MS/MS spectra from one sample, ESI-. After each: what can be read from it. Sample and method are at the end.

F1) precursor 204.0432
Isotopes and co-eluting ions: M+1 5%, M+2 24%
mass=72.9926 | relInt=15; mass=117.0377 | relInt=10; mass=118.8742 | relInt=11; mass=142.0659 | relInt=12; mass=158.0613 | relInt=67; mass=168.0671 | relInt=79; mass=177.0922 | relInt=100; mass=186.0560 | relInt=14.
Best ion formula, uncertain: C8H11ClNO3-. This ion alone may not settle the call. Elutes at 10.1 min.

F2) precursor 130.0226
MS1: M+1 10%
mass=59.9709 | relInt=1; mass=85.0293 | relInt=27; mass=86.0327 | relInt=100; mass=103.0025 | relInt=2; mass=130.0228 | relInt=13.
The ion is C5H5O4-. What was isolated is the M+1 isotope of that ion. Elutes at 9.8 min.

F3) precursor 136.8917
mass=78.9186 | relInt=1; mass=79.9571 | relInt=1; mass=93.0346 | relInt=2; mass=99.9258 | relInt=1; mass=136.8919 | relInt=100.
Likely inorganic or metal-containing ion. Elutes at 10.0 min.

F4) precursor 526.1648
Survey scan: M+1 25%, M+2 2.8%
mass=71.9910 | relInt=3; mass=74.0066 | relInt=100 | id=C2H4NS-; mass=90.0018 | relInt=3; mass=91.0552 | relInt=1; mass=114.0673 | relInt=2; mass=117.0347 | relInt=5 | id=C8H5O-; mass=117.9969 | relInt=11 | id=C3H4NO2S-; mass=127.0878 | relInt=26 | id=C6H11N2O-; mass=153.0670 | relInt=2; mass=158.0613 | relInt=30 | id=C10H8NO-; mass=168.1143 | relInt=5 | id=C8H14N3O-; mass=171.0778 | relInt=1; mass=174.0563 | relInt=6 | id=C10H8NO2-; mass=192.0491 | relInt=65 | id=C10H10NOS-; mass=208.0436 | relInt=3; mass=227.1192 | relInt=1; mass=229.1346 | relInt=2; mass=232.1093 | relInt=8 | id=C12H14N3O2-; mass=236.0389 | relInt=16 | id=C11H10NO3S-; mass=245.1297 | relInt=5 | id=C14H17N2O2-; mass=255.1139 | relInt=7 | id=C15H15N2O2-; mass=286.1563 | relInt=2; mass=514.5550 | relInt=3.
Likely formula C26H29N3O7S ([M-H]-, ion C26H28N3O7S-). Elutes at 10.1 min.

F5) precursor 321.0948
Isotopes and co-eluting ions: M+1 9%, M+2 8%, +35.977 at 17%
mass=58.0293 | relInt=5 | id=C2H4NO-; mass=71.0498 | relInt=2; mass=98.0611 | relInt=28 | id=C5H8NO-; mass=100.0404 | relInt=5 | id=C4H6NO2-; mass=122.0613 | relInt=2; mass=124.0405 | relInt=2; mass=139.0880 | relInt=5 | id=C7H11N2O-; mass=141.0671 | relInt=6 | id=C6H9N2O2-; mass=146.0647 | relInt=9 | id=C6H12NOS-; mass=148.0439 | relInt=100 | id=C5H10NO2S-; mass=161.0756 | relInt=2; mass=167.0825 | relInt=2; mass=170.0647 | relInt=2; mass=172.0440 | relInt=18 | id=C7H10NO2S-; mass=181.0984 | relInt=20 | id=C9H13N2O2-; mass=183.0778 | relInt=2; mass=187.0912 | relInt=33 | id=C8H15N2OS-; mass=189.0703 | relInt=2; mass=211.0913 | relInt=6 | id=C10H15N2OS-; mass=214.0783 | relInt=2; mass=215.0863 | relInt=3; mass=225.0880 | relInt=3; mass=229.1016 | relInt=29 | id=C10H17N2O2S-; mass=231.0809 | relInt=8 | id=C9H15N2O3S-; mass=235.0945 | relInt=16 | id=C9H19N2OS2-; mass=273.0915 | relInt=8 | id=C11H17N2O4S-; mass=277.1052 | relInt=4 | id=C11H21N2O2S2-; mass=279.0844 | relInt=6 | id=C10H19N2O3S2-; mass=321.0951 | relInt=22 | id=C12H21N2O4S2- precursor.
Likely CSCCC(NC(=O)C(CCSC)NC(C)=O)C(=O)O or a close isomer (C12H22N2O4S2, [M-H]-). Elutes at 10.1 min.
Possible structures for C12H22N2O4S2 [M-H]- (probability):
  CSCCC(NC(=O)C(CCSC)NC(C)=O)C(=O)O 76%
  other 24%

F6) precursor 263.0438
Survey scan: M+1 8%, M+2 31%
mass=72.0085 | relInt=4; mass=93.0454 | relInt=4 | id=C5H5N2-; mass=111.0200 | relInt=100 | id=C4H3N2O2-; mass=177.0870 | relInt=18; mass=213.0711 | relInt=5; mass=227.0678 | relInt=8 | id=C9H11N2O5-; mass=229.0737 | relInt=4; mass=233.1358 | relInt=5; mass=249.1699 | relInt=6; mass=253.9222 | relInt=6.
Tentatively deoxyuridine, O=c1ccn(C2CC(O)C(CO)O2)c(=O)[nH]1 or a related isomer (C9H12N2O5, [M+Cl]-). A better scan would help confirm this. Elutes at 10.5 min.
Possible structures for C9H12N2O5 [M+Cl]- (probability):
  deoxyuridine, O=c1ccn(C2CC(O)C(CO)O2)c(=O)[nH]1 35%
  CC1OC(n2ccc(=O)[nH]c2=O)C(O)C1O 5%
  other 60%

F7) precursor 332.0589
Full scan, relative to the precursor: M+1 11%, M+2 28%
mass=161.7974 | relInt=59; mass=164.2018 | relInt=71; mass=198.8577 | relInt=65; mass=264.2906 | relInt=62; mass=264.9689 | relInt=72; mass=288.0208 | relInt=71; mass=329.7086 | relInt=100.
Best ion formula, uncertain: C11H15ClN5O3S-. A better scan would help confirm this. Some main peaks are unassigned, so the spectrum may be mixed. Elutes at 10.0 min.

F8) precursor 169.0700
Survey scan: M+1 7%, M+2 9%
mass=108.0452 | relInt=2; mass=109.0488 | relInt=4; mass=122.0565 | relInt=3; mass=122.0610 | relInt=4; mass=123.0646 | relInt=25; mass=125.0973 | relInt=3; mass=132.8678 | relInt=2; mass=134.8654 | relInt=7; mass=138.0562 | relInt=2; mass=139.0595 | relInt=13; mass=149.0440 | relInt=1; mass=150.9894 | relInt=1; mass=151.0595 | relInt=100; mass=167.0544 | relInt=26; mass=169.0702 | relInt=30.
The ion is C8H10NO3-. What was isolated is the M+1 isotope of that ion. Elutes at 10.1 min.

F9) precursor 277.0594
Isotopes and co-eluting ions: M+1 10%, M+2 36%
mass=69.0355 | relInt=18 | id=C4H5O-; mass=73.0104 | relInt=16; mass=80.9648 | relInt=19; mass=93.0345 | relInt=32 | id=C6H5O-; mass=112.8417 | relInt=19; mass=125.0357 | relInt=86 | id=C5H5N2O2-; mass=130.0870 | relInt=19 | id=C6H12NO2-; mass=143.1536 | relInt=21; mass=164.0719 | relInt=100 | id=C9H10NO2-; mass=176.2120 | relInt=19; mass=190.0621 | relInt=20; mass=272.9452 | relInt=31.
[M+Cl]- of C10H14N2O5, probably Thymidine, Cc1cn(C2CC(O)C(CO)O2)c(=O)[nH]c1=O. A better scan would help confirm this. Elutes at 9.9 min.
Possible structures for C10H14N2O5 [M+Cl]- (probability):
  Thymidine, Cc1cn(C2CC(O)C(CO)O2)c(=O)[nH]c1=O 83%
  other 17%

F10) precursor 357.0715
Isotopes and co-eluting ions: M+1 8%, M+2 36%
mass=59.0133 | relInt=5 | id=C2H3O2-; mass=59.9849 | relInt=4; mass=60.9127 | relInt=4; mass=74.9112 | relInt=4; mass=75.9241 | relInt=4; mass=98.0611 | relInt=8 | id=C5H8NO-; mass=104.9102 | relInt=4; mass=148.0439 | relInt=100 | id=C5H10NO2S-; mass=172.0441 | relInt=26 | id=C7H10NO2S-; mass=181.0986 | relInt=7 | id=C9H13N2O2-; mass=187.0914 | relInt=10 | id=C8H15N2OS-; mass=207.9490 | relInt=5; mass=211.0911 | relInt=5 | id=C10H15N2OS-; mass=229.1021 | relInt=38 | id=C10H17N2O2S-; mass=230.2186 | relInt=5; mass=234.7944 | relInt=5; mass=234.9964 | relInt=4; mass=235.0945 | relInt=20 | id=C9H19N2OS2-; mass=273.0916 | relInt=22 | id=C11H17N2O4S-; mass=277.1040 | relInt=6; mass=298.3165 | relInt=5; mass=321.0950 | relInt=99 | id=C12H21N2O4S2-.
Likely CSCCC(NC(=O)C(CCSC)NC(C)=O)C(=O)O or a close isomer (C12H22N2O4S2, [M+Cl]-). Likely class: Carboxylic acids and derivatives. Elutes at 10.2 min.
Possible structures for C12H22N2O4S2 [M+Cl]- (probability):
  CSCCC(NC(=O)C(CCSC)NC(C)=O)C(=O)O 72%
  other 28%

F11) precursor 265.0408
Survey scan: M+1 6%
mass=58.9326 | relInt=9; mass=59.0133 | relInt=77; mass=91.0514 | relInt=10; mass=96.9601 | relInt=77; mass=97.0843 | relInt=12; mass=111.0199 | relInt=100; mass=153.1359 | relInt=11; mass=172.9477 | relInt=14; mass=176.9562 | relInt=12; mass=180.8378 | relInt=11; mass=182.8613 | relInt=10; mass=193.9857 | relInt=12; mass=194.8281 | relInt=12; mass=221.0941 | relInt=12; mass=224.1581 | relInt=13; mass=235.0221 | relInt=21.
Best ion formula, uncertain: C9H12ClN2O5-. What was isolated is the M+2 isotope of that ion. Elutes at 10.5 min.

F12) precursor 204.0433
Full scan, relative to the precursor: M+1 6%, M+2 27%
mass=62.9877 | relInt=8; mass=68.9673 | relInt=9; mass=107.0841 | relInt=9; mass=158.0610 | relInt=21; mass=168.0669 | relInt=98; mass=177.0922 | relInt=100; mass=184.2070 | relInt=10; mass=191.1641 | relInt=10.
The ion is C8H11ClNO3-. A better scan would help confirm this. Elutes at 10.6 min.

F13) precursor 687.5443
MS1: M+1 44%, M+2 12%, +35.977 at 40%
mass=78.9588 | relInt=75 | id=O3P-; mass=168.0432 | relInt=100 | id=C4H11NO4P-; mass=687.5483 | relInt=10 | id=C38H76N2O6P- precursor.
Likely formula C38H77N2O6P ([M-H]-, ion C38H76N2O6P-). Elutes at 10.4 min.
Possible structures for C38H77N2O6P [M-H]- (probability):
  CCCCCCCCCCCCCC=CC(O)C(COP(=O)(O)OCCN(C)C)NC(=O)CCCCCCCCCCCCCCC 21%
  other 79%

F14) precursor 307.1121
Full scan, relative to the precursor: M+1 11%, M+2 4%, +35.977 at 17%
mass=57.0340 | relInt=3; mass=73.9966 | relInt=1; mass=74.9375 | relInt=1; mass=82.0146 | relInt=1; mass=82.0171 | relInt=7; mass=83.0249 | relInt=11 | id=C3H3N2O-; mass=89.1119 | relInt=1; mass=91.0552 | relInt=82 | id=C7H7-; mass=98.0248 | relInt=47 | id=C4H4NO2-; mass=111.0926 | relInt=2; mass=115.0513 | relInt=9 | id=C4H7N2O2-; mass=117.0348 | relInt=8 | id=C8H5O-; mass=125.0356 | relInt=2; mass=134.0613 | relInt=3; mass=137.0721 | relInt=30 | id=C7H9N2O-; mass=139.9374 | relInt=1; mass=158.0616 | relInt=10 | id=C10H8NO-; mass=158.1251 | relInt=1; mass=161.0247 | relInt=13 | id=C9H5O3-; mass=174.0800 | relInt=2; mass=189.1034 | relInt=3; mass=229.1347 | relInt=100 | id=C14H17N2O-; mass=233.0933 | relInt=9 | id=C12H13N2O3-; mass=250.0637 | relInt=7; mass=251.0875 | relInt=1; mass=279.0828 | relInt=6; mass=280.6994 | relInt=1.
Tentatively benzylpenilloic acid, CC1(C)SC(CNC(=O)Cc2ccccc2)NC1C(=O)O (C15H20N2O3S, [M-H]-). Likely class: Carboxylic acids and derivatives. Elutes at 10.3 min.
Possible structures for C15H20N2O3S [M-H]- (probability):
  benzylpenilloic acid, CC1(C)SC(CNC(=O)Cc2ccccc2)NC1C(=O)O 55%
  CC1(C)CNC(C(NC(=O)Cc2ccccc2)C(=O)O)S1 3%
  other 42%

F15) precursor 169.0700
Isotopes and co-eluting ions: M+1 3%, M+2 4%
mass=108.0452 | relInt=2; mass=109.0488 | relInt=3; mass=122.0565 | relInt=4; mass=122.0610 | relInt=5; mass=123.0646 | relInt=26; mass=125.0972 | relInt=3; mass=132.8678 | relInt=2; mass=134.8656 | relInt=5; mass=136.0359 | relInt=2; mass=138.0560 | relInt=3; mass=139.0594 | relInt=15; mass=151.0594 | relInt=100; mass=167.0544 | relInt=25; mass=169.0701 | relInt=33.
The ion is C8H10NO3-. What was isolated is the M+1 isotope of that ion. Elutes at 10.6 min.

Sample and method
Organism: Mus musculus
Instrument: Thermo Exactive Plus Orbitrap
Sample metadata: material: bone marrow-derived macrophages; genotype: wild type; method: HILIC, negative mode; time: 9 h; treatment: LPS; chromatography: HILIC; XBridge BEH Amide (150 x 2.1mm, 2.5um)
Dataset: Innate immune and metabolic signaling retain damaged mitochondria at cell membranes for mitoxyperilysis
